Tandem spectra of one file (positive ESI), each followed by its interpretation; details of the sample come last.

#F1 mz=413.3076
| 395.294 | 100 | (C27H39O2+ (loss of H2O))
| 413.309 | 48 |
| 145.101 | 22 | (C11H13+)
| 129.069 | 18 | (C10H9+)
| 396.303 | 16 | (C27H40O2+•)
| 133.062 | 13 |
| 326.242 | 12 |
| 239.179 | 11 | (C18H23+)
| 183.116 | 10 | (C14H15+)
| 288.928 | 10 |
Result: Ion formula C27H41O3+; adduct and structure open. A better scan would help confirm this. Estimated probability 0.93. tR 321 s.
Chance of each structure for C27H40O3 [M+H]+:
Calcipotriol, C=C1C(=CC=C2CCCC3(C)C2CCC3C(C)C=CC(O)C2CC2)CC(O)CC1O, p=0.20
CC(CO)CC1=C2CC3C4CC=C5CC(O)CCC5(C)C4CCC3(C)C2C(C)C1=O, p=0.04
none of these, p=0.76

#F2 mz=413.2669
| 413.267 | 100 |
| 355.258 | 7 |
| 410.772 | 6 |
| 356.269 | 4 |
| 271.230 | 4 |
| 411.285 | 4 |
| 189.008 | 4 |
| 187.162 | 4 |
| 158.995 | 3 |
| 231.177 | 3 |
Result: C24H38NaO4+; most likely C24H38O4 as [M+Na]+. No structure assigned. tR 294 s.

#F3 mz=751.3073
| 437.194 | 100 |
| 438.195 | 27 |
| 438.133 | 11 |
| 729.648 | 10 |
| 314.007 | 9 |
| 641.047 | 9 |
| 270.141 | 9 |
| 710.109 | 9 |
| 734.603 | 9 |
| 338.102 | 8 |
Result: Tentative formulas, best first: C40H51N2O8S2+ (score 0.11, explains 61%). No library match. tR 304 s.

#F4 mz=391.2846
| 355.260 | 100 |
| 373.271 | 46 | (C24H37O3+ (loss of H2O))
| 337.253 | 41 | (C24H33O+ (loss of 3 H2O))
| 374.279 | 26 | (C24H38O3+•)
| 356.271 | 24 | (C24H36O2+•)
| 213.163 | 21 | (C16H21+)
| 145.100 | 16 | (C11H13+)
| 319.242 | 16 | (C24H31+ (loss of H8O4))
| 199.151 | 13 |
| 107.085 | 11 | (C8H11+)
Result: Ion formula C24H39O4+; adduct and structure open. Estimated probability 1.00. tR 293 s.

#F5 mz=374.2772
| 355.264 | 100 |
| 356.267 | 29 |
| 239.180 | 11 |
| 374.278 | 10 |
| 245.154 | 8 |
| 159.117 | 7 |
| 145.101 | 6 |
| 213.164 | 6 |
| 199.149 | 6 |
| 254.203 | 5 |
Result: Fragments with one fitting formula: 159.117 C12H15+, 145.101 C11H13+. No formula scored well. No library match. tR 273 s.

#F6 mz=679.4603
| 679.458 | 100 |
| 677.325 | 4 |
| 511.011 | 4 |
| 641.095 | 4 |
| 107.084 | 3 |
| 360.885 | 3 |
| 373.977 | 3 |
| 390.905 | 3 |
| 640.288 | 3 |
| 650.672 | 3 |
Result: Tentative composition C33H68NaO12+. Another ion of the same compound would help confirm this. tR 308 s.

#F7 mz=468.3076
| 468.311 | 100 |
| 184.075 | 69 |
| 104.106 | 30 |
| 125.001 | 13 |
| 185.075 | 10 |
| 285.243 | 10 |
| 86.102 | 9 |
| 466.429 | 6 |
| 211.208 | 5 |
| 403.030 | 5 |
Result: Fragments with one fitting formula: 104.106 C5H14NO+. No formula scored well. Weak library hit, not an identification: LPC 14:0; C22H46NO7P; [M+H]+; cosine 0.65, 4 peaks. tR 325 s.

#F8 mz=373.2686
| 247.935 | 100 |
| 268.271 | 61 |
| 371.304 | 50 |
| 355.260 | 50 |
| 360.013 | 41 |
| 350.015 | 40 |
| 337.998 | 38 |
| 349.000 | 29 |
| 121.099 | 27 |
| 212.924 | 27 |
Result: Tentative composition C19H37N2O5+. A better scan would help confirm this. Some main peaks are unassigned, so the spectrum may be mixed. tR 319 s.

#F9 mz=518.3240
| 518.325 | 100 | (C26H49NO7P+ precursor)
| 184.075 | 50 | (C12H10NO+)
| 104.107 | 21 | (C5H14NO+)
| 125.000 | 6 |
| 185.076 | 4 |
| 500.322 | 3 |
| 105.110 | 3 |
| 436.529 | 3 |
| 104.083 | 2 |
| 273.097 | 2 |
Result: A weak lead: LPC 18:3, C26H48NO7P, [M+H]+. Estimated probability 0.60. tR 331 s.

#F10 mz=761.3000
| 299.140 | 100 | (C20H17N3+•)
| 475.173 | 58 |
| 476.173 | 19 |
| 300.136 | 17 |
| 271.146 | 7 |
| 761.293 | 7 |
| 759.291 | 7 |
| 297.125 | 6 |
| 240.121 | 4 |
| 241.133 | 4 |
Result: Tentatively Bilirubin glucuronide, C=CC1=C(C)C(=Cc2[nH]c(Cc3[nH]c(C=C4NC(=O)C(C)=C4C=C)c(C)c3CCC(=O)O)c(CCC(=O)OC3OC(C(=O)O)C(O)C(O)C3O)c2C)NC1=O or a related isomer (C39H44N4O12, [M+H]+). Likely class: Tetrapyrroles and derivatives. Estimated probability 0.52. tR 298 s.
Chance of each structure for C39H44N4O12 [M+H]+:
Bilirubin glucuronide, C=CC1=C(C)C(=Cc2[nH]c(Cc3[nH]c(C=C4NC(=O)C(C)=C4C=C)c(C)c3CCC(=O)O)c(CCC(=O)OC3OC(C(=O)O)C(O)C(O)C3O)c2C)NC1=O, p=0.23
mono(glucosyluronic acid)bilirubin, C=CC1=C(C)C(=Cc2[nH]c(Cc3[nH]c(C=C4NC(=O)C(C)=C4C=C)c(C)c3CCC(=O)OC3OC(C(=O)O)C(O)C(O)C3O)c(CCC(=O)O)c2C)NC1=O, p=0.21
C=CC1=C(C)C(=Cc2[nH]c(Cc3[nH]c(C=C4NC(=O)C(C)=C4C=C)c(C)c3CCC(=O)O)c(CCC(=O)OC3C(O)C(O)OC(C(=O)O)C3O)c2C)NC1=O, p=0.03
C=CC1=C(C)C(=Cc2[nH]c(Cc3[nH]c(C=C4NC(=O)C(C)=C4C=C)c(C)c3CCC(=O)O)c(CCC(=O)OC3C(O)OC(C(=O)O)C(O)C3O)c2C)NC1=O, p=0.03
none of these, p=0.50

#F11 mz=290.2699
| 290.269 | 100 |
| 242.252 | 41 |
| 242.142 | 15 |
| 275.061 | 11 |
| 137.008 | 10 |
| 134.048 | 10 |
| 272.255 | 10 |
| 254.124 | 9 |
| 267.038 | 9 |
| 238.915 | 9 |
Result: Tentative composition C16H36NO3+. A better scan would help confirm this. tR 280 s.

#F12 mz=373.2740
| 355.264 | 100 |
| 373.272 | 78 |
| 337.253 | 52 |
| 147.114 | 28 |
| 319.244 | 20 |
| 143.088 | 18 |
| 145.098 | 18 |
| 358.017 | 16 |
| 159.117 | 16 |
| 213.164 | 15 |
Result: Ion formula C24H37O3+; adduct and structure open. tR 293 s.

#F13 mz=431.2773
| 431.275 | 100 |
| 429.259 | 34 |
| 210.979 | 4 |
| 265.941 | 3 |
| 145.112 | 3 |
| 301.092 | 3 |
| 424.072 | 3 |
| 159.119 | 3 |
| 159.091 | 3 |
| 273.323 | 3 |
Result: Tentative composition C24H40NaO5+. tR 271 s.

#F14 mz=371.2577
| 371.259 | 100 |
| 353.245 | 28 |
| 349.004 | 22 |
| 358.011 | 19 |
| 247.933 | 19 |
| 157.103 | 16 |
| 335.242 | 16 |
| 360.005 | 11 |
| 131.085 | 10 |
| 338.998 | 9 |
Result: Tentative composition C24H35O3+. tR 269 s.

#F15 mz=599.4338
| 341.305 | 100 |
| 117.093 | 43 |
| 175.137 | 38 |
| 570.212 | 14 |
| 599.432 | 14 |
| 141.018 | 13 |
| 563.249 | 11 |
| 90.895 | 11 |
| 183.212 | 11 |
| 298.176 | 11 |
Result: Ion formula C30H63O11+; adduct and structure open. A better scan would help confirm this. Some main peaks are unassigned, so the spectrum may be mixed. tR 292 s.

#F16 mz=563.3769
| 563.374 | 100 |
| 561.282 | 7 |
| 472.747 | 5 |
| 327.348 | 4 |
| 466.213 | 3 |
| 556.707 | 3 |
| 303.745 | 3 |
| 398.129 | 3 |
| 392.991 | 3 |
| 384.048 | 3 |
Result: Tentative composition C27H56NaO10+. Another ion of the same compound would help confirm this. tR 275 s.

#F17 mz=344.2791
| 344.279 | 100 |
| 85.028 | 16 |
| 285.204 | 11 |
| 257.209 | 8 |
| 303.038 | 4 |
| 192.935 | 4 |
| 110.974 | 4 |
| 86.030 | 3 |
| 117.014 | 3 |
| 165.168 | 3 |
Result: Tentative composition C19H38NO4+. tR 296 s.

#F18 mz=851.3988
| 437.195 | 100 | (C26H29O6+)
| 438.197 | 38 |
| 439.220 | 12 |
| 437.000 | 7 |
| 592.693 | 7 |
| 437.108 | 7 | (C20H21O11+)
| 609.231 | 7 |
| 319.842 | 6 |
| 848.295 | 6 |
| 365.051 | 5 |
Result: Tentative composition C48H60NaO12+. A better scan would help confirm this. Estimated probability 0.77. tR 303 s.

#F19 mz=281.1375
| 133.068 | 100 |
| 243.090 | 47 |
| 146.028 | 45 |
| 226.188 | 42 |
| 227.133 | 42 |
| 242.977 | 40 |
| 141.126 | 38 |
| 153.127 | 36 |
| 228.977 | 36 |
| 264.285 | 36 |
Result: Tentative composition C15H21O5+. A better scan would help confirm this. Some main peaks are unassigned, so the spectrum may be mixed. tR 333 s.

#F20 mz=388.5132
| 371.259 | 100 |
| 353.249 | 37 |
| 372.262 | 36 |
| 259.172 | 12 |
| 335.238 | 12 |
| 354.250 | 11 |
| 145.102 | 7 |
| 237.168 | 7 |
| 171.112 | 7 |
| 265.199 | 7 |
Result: Fragments with one fitting formula: 171.112 C8H15N2O2+, 145.102 C11H13+. No formula scored well. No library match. tR 269 s.

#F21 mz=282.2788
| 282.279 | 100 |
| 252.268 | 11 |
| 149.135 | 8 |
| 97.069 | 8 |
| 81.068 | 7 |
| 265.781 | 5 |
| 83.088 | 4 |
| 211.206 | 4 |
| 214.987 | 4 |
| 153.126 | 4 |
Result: Tentative composition C18H36NO+. tR 325 s.

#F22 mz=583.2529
| 583.255 | 100 | (C33H35N4O6+ precursor)
| 297.127 | 64 | (C22H17O+)
| 558.018 | 17 |
| 279.039 | 14 |
| 238.113 | 12 |
| 576.115 | 12 |
| 155.009 | 12 | (C5H3N2O4+)
| 209.103 | 11 | (C9H13N4O2+)
| 248.959 | 11 |
| 288.961 | 9 |
Result: C33H35N4O6+; most likely C33H34N4O6 as [M+H]+. No structure assigned. A better scan would help confirm this. Estimated probability 0.77. tR 279 s.

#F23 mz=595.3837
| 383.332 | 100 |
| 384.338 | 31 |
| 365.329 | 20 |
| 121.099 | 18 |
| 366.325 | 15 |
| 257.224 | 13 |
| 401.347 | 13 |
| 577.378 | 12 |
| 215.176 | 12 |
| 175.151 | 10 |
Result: Ion formula C33H55O9+; adduct and structure open. tR 290 s.

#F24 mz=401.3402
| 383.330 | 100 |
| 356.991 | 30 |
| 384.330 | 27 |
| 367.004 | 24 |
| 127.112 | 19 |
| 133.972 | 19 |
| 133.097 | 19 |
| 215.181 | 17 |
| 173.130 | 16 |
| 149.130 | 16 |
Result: Tentative composition C27H45O2+. Some main peaks are unassigned, so the spectrum may be mixed. tR 316 s.

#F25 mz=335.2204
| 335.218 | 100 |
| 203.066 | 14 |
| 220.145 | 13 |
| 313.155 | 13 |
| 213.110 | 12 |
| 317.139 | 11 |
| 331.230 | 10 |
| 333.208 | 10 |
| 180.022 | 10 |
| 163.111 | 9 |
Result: Tentative composition C18H32NaO4+. A better scan would help confirm this. tR 318 s.

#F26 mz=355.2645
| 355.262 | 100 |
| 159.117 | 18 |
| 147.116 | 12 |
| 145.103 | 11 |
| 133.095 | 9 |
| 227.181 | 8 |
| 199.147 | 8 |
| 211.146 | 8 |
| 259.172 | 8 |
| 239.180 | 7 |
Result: Ion formula C24H35O2+; adduct and structure open. tR 271 s.

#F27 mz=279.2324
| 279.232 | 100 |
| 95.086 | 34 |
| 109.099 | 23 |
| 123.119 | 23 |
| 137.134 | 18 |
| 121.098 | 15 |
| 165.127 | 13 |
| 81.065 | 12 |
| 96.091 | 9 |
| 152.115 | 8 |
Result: Ion formula C18H31O2+; adduct and structure open. tR 338 s.

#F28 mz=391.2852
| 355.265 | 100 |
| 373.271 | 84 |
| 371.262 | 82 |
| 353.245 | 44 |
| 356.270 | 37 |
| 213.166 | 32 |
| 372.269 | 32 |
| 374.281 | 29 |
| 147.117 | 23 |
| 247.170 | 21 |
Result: Ion formula C24H39O4+; adduct and structure open. tR 271 s.

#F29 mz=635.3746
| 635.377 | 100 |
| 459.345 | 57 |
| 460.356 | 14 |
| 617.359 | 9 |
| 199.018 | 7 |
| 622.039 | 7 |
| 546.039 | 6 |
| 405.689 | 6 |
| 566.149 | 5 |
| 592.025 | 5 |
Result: Tentative composition C33H56NaO10+. A better scan would help confirm this. Estimated probability 0.77. tR 289 s.

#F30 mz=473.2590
| 357.279 | 100 | (C21H41O2S+)
| 175.145 | 17 |
| 358.280 | 17 |
| 121.104 | 12 |
| 439.049 | 8 |
| 439.323 | 7 |
| 177.127 | 7 | (C12H17O+)
| 164.152 | 7 |
| 132.080 | 7 |
| 190.173 | 7 |
Result: Tentative composition C24H41O7S+. Likely class: Steroids and steroid derivatives. Estimated probability 0.87. tR 268 s.

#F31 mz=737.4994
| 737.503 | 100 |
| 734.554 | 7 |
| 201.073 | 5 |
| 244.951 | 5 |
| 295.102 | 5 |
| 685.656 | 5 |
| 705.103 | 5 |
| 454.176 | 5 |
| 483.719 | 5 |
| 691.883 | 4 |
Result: Tentative composition C36H74NaO13+. Another ion of the same compound would help confirm this. tR 325 s.

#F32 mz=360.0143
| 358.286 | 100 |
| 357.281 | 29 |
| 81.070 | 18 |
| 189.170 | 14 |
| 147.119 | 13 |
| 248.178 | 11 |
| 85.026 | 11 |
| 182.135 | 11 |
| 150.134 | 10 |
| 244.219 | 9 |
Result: Fragments with one fitting formula: 81.070 C6H9+. No formula scored well. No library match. tR 314 s.

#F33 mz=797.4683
| 441.373 | 100 | (C30H49O2+)
| 141.019 | 73 | (C6H5O4+)
| 797.468 | 70 | (C42H69O14+ precursor)
| 423.363 | 65 |
| 215.179 | 28 | (C16H23+)
| 442.378 | 25 |
| 617.399 | 23 |
| 163.061 | 22 |
| 424.368 | 22 |
| 203.181 | 19 |
Result: C42H69O14+; most likely C42H68O14 as [M+H]+. No structure assigned. Estimated probability 0.76. tR 284 s.

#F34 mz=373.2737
| 355.263 | 100 | (C24H35O2+ (loss of H2O))
| 373.274 | 45 | (C24H37O3+ precursor)
| 356.267 | 34 |
| 337.251 | 22 | (C24H33O+ (loss of 2 H2O))
| 247.927 | 19 |
| 187.147 | 13 | (C14H19+)
| 359.973 | 12 |
| 268.267 | 11 |
| 307.990 | 11 |
| 243.939 | 11 |
Result: C24H37O3+; most likely C24H36O3 as [M+H]+. No structure assigned. Likely class: Steroids and steroid derivatives. Estimated probability 0.75. tR 317 s.

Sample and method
Species: Homo sapiens
Instrument: impact
Study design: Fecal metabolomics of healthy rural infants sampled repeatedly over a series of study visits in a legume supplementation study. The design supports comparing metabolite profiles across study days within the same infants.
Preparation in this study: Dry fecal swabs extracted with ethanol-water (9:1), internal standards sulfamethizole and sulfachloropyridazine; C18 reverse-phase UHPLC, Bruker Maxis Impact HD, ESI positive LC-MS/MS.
Run details: material: feces; extract: ethanol-water (9:1); time: day 2; clinical group: healthy; method: C18 reverse phase, ESI positive, Maxis Impact HD
Dataset: Malawi Legume Study
Tags: Stool, metabolomics
Accession: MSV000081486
